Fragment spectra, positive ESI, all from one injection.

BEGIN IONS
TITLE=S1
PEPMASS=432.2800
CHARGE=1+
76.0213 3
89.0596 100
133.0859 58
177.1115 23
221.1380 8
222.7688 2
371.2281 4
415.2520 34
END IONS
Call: Likely Nonaethylene glycol, OCCOCCOCCOCCOCCOCCOCCOCCOCCO (C18H38O10, [M+NH4]+). Class: Organooxygen compounds. Confidence 0.88. Eluted at 240 s.
Possible structures for C18H38O10 [M+NH4]+ (probability): Nonaethylene glycol, OCCOCCOCCOCCOCCOCCOCCOCCOCCO, p=88%; not listed, p=12%
Fragment ions: 89.0596: C4H9O2+ from *CCOCCO; 133.0859: C6H13O3+ from *CCOCCOCCO; 177.1115: C8H17O4+ from *CCOCCOCCOCCO; 221.1380: C10H21O5+ from *CCOCCOCCOCCOCCO; 371.2281: C16H35O9+ from *OCCOCCOCCOCCOCCOCCOCCOCCO

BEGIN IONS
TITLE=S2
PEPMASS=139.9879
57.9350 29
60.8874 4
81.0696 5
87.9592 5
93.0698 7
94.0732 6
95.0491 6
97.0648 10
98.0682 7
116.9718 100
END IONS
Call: Reads as inorganic or metal-containing ion. Confidence 0.80. Eluted at 230 s.

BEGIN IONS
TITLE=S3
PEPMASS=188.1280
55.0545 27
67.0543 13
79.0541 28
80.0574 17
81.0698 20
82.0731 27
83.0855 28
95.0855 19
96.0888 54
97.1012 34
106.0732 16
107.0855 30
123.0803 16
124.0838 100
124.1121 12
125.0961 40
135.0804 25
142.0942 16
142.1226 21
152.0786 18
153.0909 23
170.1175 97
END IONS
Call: The ion is C9H18NO3+. Confidence 1.00. Eluted at 237 s.
Fragment ions: 55.0545: C4H7+; 67.0543: C5H7+; 79.0541: C6H7+; 81.0698: C6H9+; 83.0855: C6H11+; 95.0855: C7H11+; 97.1012: C7H13+; 107.0855: C8H11+; 123.0803: C8H11O+; 124.1121: C8H14N+; 125.0961: C8H13O+; 135.0804: C9H11O+; 142.1226: C8H16NO+; 153.0909: C9H13O2+; 170.1175: C9H16NO2+

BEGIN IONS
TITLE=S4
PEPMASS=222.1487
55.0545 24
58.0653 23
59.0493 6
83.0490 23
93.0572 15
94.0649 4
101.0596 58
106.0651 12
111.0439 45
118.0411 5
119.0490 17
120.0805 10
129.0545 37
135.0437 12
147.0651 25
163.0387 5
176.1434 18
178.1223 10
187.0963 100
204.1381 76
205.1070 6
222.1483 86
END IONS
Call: The ion is C13H20NO2+. Confidence 0.95. Eluted at 228 s.
Fragment ions: 55.0545: C4H7+; 58.0653: C3H8N+; 59.0493: C3H7O+; 83.0490: C5H7O+; 93.0572: C6H7N+•; 101.0596: C5H9O2+; 106.0651: C7H8N+; 111.0439: C6H7O2+; 119.0490: C8H7O+; 120.0805: C8H10N+; 135.0437: C8H7O2+; 176.1434: C12H18N+; 178.1223: C11H16NO+; 204.1381: C13H18NO+; 222.1483: precursor

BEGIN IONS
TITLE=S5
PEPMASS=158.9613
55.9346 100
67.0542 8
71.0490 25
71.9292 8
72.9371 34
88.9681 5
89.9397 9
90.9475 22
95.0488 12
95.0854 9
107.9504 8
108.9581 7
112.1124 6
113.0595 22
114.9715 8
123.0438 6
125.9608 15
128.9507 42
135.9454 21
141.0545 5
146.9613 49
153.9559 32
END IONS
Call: Reads as inorganic or metal-containing ion. Confidence 0.80. Eluted at 246 s.

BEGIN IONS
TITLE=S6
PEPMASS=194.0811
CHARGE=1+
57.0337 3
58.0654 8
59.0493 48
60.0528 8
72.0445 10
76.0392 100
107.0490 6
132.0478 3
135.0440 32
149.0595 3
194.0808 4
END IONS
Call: Likely Phenylacetylglycine, O=C(O)CNC(=O)Cc1ccccc1 (C10H11NO3, [M+H]+). Confidence 0.85. Eluted at 233 s.
Possible structures for C10H11NO3 [M+H]+ (probability): Phenylacetylglycine, O=C(O)CNC(=O)Cc1ccccc1, p=85%; not listed, p=15%
Fragment ions: 58.0654: C3H8N+; 59.0493: C3H7O+; 72.0445: C3H6NO+; 76.0392: C2H6NO2+; 107.0490: C7H7O+; 135.0440: C8H7O2+; 194.0808: precursor

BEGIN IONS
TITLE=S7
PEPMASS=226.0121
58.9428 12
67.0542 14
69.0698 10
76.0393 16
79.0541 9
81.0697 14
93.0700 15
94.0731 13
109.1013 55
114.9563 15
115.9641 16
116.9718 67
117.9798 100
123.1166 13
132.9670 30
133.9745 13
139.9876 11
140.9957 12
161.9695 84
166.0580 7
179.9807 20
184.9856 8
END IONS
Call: Reads as inorganic or metal-containing ion. This scan alone may not settle the call. Confidence 0.78. Eluted at 240 s.

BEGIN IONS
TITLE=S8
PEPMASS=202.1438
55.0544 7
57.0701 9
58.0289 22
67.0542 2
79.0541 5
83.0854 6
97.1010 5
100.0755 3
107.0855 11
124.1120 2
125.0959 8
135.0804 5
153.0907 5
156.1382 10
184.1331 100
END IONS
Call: Likely 9-(methylamino)-9-oxononanoic acid, CNC(=O)CCCCCCCC(=O)O (C10H19NO3, [M+H]+). Class: Fatty Acyls. Confidence 0.74. Eluted at 249 s.
Possible structures for C10H19NO3 [M+H]+ (probability): 9-(methylamino)-9-oxononanoic acid, CNC(=O)CCCCCCCC(=O)O, p=74%; not listed, p=26%
Fragment ions: 55.0544: C4H7+; 57.0701: C4H9+; 58.0289: C2H4NO+; 79.0541: C6H7+; 83.0854: C6H11+; 97.1010: C7H13+; 107.0855: C8H11+; 125.0959: C8H13O+; 135.0804: C9H11O+; 153.0907: C9H13O2+; 156.1382: C9H18NO+; 184.1331: C10H18NO2+

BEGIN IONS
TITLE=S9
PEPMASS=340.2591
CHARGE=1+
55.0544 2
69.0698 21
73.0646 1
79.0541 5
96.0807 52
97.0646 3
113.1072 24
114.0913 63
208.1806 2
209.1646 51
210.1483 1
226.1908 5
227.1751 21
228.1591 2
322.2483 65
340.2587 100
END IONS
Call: Likely O=C1CCCCCNC(=O)CCCCCNC(=O)CCCCCN1 (C18H33N3O3, [M+H]+). Confidence 0.75. Eluted at 232 s.
Possible structures for C18H33N3O3 [M+H]+ (probability): O=C1CCCCCNC(=O)CCCCCNC(=O)CCCCCN1, p=75%; not listed, p=25%
Fragment ions: 69.0698: C5H9+; 79.0541: C6H7+; 96.0807: C6H10N+; 97.0646: C6H9O+; 113.1072: C6H13N2+; 114.0913: C6H12NO+; 209.1646: C12H21N2O+; 226.1908: C12H24N3O+; 227.1751: C12H23N2O2+; 322.2483: C18H32N3O2+; 340.2587: precursor

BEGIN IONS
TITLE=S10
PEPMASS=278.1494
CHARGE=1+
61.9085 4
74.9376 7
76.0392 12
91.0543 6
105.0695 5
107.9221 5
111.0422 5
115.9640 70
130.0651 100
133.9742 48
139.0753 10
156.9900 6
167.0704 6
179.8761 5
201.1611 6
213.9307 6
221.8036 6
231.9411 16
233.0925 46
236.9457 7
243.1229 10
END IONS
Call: C14H20N3O3+; most likely C14H16N2O3 as [M+NH4]+. No structure assigned. This scan alone may not settle the call. Confidence 0.72. Eluted at 243 s.
Fragment ions: 76.0392: C2H6NO2+; 91.0543: C7H7+; 105.0695: C8H9+; 130.0651: C9H8N+; 139.0753: C8H11O2+; 167.0704: C9H11O3+; 233.0925: C12H13N2O3+

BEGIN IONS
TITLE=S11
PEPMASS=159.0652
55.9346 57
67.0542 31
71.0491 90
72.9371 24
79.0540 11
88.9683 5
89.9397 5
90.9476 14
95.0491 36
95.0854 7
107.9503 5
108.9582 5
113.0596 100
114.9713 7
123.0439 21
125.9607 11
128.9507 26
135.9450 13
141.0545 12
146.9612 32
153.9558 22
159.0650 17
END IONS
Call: C7H11O4+; most likely C7H10O4 as [M+H]+. No structure assigned. Confidence 0.83. Eluted at 248 s.
Fragment ions: 67.0542: C5H7+; 71.0491: C4H7O+; 79.0540: C6H7+; 95.0491: C6H7O+; 113.0596: C6H9O2+; 123.0439: C7H7O2+; 141.0545: C7H9O3+; 159.0650: precursor

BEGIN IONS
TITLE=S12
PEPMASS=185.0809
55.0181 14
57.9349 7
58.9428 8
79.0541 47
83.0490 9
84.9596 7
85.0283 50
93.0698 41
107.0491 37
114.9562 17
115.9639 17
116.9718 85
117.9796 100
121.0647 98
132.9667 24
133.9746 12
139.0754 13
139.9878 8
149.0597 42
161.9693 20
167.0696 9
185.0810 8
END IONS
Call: The ion is C9H13O4+. Confidence 0.98. Eluted at 224 s.
Fragment ions: 55.0181: C3H3O+; 79.0541: C6H7+; 83.0490: C5H7O+; 85.0283: C4H5O2+; 93.0698: C7H9+; 107.0491: C7H7O+; 121.0647: C8H9O+; 139.0754: C8H11O2+; 149.0597: C9H9O2+; 167.0696: C9H11O3+; 185.0810: precursor

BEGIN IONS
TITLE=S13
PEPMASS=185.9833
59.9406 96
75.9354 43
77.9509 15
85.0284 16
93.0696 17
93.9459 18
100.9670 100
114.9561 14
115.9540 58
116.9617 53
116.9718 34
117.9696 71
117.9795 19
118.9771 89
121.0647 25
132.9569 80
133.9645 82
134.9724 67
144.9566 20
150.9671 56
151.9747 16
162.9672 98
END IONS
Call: Reads as inorganic or metal-containing ion. Confidence 0.80. Eluted at 226 s.

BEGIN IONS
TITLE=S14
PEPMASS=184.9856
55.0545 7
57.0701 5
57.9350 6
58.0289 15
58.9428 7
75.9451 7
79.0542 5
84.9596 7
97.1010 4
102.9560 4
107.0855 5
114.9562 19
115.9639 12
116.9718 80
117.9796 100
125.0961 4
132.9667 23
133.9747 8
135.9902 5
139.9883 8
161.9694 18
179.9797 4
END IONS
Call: Reads as inorganic or metal-containing ion. Confidence 0.80. Eluted at 251 s.

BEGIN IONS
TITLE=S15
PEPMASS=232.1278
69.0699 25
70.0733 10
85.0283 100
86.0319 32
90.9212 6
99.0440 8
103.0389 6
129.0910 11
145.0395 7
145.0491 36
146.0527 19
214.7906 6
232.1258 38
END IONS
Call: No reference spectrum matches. No confident formula. By mass alone: 129.0910 C7H13O2+, 103.0389 C4H7O3+, 99.0440 C5H7O2+, 85.0283 C4H5O2+, 69.0699 C5H9+. Eluted at 235 s.

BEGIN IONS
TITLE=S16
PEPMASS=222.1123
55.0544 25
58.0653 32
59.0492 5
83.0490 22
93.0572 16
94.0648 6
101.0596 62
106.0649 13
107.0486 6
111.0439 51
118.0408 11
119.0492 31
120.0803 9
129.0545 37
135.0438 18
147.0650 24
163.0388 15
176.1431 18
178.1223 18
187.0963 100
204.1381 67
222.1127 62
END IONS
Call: Best ion formula, uncertain: C12H16NO3+. Confidence 0.82. Eluted at 227 s.
Fragment ions: 55.0544: C4H7+; 58.0653: C3H8N+; 59.0492: C3H7O+; 83.0490: C5H7O+; 93.0572: C6H7N+•; 94.0648: C6H8N+; 101.0596: C5H9O2+; 106.0649: C7H8N+; 107.0486: C7H7O+; 111.0439: C6H7O2+; 118.0408: C8H6O+•; 119.0492: C8H7O+; 120.0803: C8H10N+; 129.0545: C6H9O3+; 135.0438: C8H7O2+; 163.0388: C9H7O3+; 178.1223: C11H16NO+; 222.1127: precursor

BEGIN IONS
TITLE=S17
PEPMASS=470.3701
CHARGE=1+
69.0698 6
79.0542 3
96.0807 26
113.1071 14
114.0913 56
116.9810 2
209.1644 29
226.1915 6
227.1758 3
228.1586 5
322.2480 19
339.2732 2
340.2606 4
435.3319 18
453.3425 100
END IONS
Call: [M+NH4]+ of C24H44N4O4; best candidate, uncertain: O=C1CCCCCNC(=O)CCCCCNC(=O)CCCCCNC(=O)CCCCCN1. Confidence 0.62. Eluted at 250 s.
Possible structures for C24H44N4O4 [M+NH4]+ (probability): O=C1CCCCCNC(=O)CCCCCNC(=O)CCCCCNC(=O)CCCCCN1, p=62%; not listed, p=38%
Fragment ions: 69.0698: C5H9+; 96.0807: C6H10N+; 113.1071: C6H13N2+; 114.0913: C6H12NO+; 209.1644: C12H21N2O+; 226.1915: C12H24N3O+; 228.1586: C12H22NO3+; 322.2480: C18H32N3O2+; 435.3319: C24H43N4O3+; 453.3425: C24H45N4O4+

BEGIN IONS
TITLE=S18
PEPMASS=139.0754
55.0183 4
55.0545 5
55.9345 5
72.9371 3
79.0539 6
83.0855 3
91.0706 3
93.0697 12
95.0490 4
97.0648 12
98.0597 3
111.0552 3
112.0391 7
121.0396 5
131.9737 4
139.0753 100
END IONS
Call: C8H11O2+; most likely C8H10O2 as [M+H]+. No structure assigned. Confidence 0.81. Eluted at 231 s.
Possible structures for C8H10O2 [M+H]+ (probability): 3-Acetyl-2,5-dimethylfuran, CC(=O)c1cc(C)oc1C, p=7%; 5-ethenyl-3-ethylideneoxolan-2-one, C=CC1CC(=CC)C(=O)O1, p=4%; 4-ethenyl-3-ethylideneoxolan-2-one, C=CC1COC(=O)C1=CC, p=3%; not listed, p=86%
Fragment ions: 55.0183: C3H3O+; 55.0545: C4H7+; 79.0539: C6H7+; 83.0855: C6H11+; 93.0697: C7H9+; 95.0490: C6H7O+; 97.0648: C6H9O+; 139.0753: precursor

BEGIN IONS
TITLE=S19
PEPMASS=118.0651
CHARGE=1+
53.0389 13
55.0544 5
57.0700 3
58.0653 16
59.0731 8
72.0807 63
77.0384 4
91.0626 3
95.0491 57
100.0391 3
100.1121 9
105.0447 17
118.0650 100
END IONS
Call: The ion is C8H8N+. Eluted at 235 s.

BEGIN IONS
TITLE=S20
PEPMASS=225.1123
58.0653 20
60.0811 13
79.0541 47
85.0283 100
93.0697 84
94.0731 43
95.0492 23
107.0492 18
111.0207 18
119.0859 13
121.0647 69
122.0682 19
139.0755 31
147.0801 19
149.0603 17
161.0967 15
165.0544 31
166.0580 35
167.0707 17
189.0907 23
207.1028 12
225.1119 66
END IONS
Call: C12H17O4+; most likely C12H16O4 as [M+H]+. No structure assigned. Confidence 0.73. Eluted at 230 s.
Fragment ions: 79.0541: C6H7+; 85.0283: C4H5O2+; 93.0697: C7H9+; 95.0492: C6H7O+; 107.0492: C7H7O+; 119.0859: C9H11+; 121.0647: C8H9O+; 139.0755: C8H11O2+; 147.0801: C10H11O+; 149.0603: C9H9O2+; 161.0967: C11H13O+; 165.0544: C9H9O3+; 167.0707: C9H11O3+; 189.0907: C12H13O2+; 225.1119: precursor

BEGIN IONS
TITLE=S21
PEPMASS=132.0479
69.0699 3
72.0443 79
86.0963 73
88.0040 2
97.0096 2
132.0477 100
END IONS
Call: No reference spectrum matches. No confident formula. By mass alone: 72.0443 C3H6NO+. Eluted at 244 s.

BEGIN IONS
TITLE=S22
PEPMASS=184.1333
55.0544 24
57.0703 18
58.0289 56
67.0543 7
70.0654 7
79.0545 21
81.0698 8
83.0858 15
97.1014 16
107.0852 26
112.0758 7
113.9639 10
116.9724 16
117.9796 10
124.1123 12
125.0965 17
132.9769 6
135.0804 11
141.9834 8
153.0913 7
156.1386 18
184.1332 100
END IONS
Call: Likely 9-(methylamino)-9-oxononanoic acid, CNC(=O)CCCCCCCC(=O)O (C10H19NO3, [M+H-H2O]+). Confidence 0.72. Eluted at 249 s.
Possible structures for C10H19NO3 [M+H-H2O]+ (probability): 9-(methylamino)-9-oxononanoic acid, CNC(=O)CCCCCCCC(=O)O, p=72%; not listed, p=28%
Fragment ions: 55.0544: C4H7+; 57.0703: C4H9+; 58.0289: C2H4NO+; 67.0543: C5H7+; 70.0654: C4H8N+; 79.0545: C6H7+; 81.0698: C6H9+; 83.0858: C6H11+; 97.1014: C7H13+; 107.0852: C8H11+; 112.0758: C6H10NO+; 124.1123: C8H14N+; 125.0965: C8H13O+; 135.0804: C9H11O+; 153.0913: C9H13O2+; 156.1386: C9H18NO+; 184.1332: precursor

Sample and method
Organism or sample type: Mus musculus
Mass spectrometer: Q Exactive
Preparation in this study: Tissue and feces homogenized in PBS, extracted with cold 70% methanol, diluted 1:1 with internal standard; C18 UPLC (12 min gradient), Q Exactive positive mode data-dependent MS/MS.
Material: blood serum
Genotype: wild type
Extract: 70% methanol
Study: BAAT knockout mouse metabolome
Accession: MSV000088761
